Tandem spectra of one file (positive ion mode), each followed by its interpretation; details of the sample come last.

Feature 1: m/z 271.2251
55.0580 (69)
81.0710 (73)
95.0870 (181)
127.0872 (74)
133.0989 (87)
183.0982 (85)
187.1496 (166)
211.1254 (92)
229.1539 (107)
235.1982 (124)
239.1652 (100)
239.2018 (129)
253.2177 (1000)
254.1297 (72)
C16H31O3+; most likely C16H30O3 as [M+H]+. No structure assigned. A better scan would help confirm this. Estimated probability 0.88. Elutes at 46 s.
Peak formulas, by exact mass: 253.2177 C16H29O2+ | 239.2018 C15H27O2+
Possible structures for C16H30O3 [M+H]+ (probability): 8-Oxohexadecanoic acid, CCCCCCCCC(=O)CCCCCCC(=O)O (8%) | 4-keto palmitic acid, CCCCCCCCCCCCC(=O)CCC(=O)O (5%) | 9-Oxohexadecanoic acid, CCCCCCCC(=O)CCCCCCCC(=O)O (3%) | something else (84%)

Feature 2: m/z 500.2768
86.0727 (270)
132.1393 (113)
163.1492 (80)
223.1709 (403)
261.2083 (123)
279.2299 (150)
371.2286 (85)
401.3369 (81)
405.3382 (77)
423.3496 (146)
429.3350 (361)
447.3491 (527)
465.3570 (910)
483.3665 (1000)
Fragments with one fitting formula: 163.1492 C12H19+, 132.1393 C7H18NO+. Elutes at 50 s.

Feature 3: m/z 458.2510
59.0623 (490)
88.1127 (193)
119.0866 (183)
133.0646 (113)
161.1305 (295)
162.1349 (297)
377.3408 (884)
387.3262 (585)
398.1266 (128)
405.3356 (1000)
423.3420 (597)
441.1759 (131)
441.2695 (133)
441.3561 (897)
Fragments with one fitting formula: 119.0866 C9H11+, 88.1127 C5H14N+. Elutes at 57 s.

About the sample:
Run type: pooled QC
Method: QTOF positive mode
Project: Metabolomics Workbench ST000683 - GNPS - Untargeted Lipidomics for hepatic lipid profile wild type versus knockout
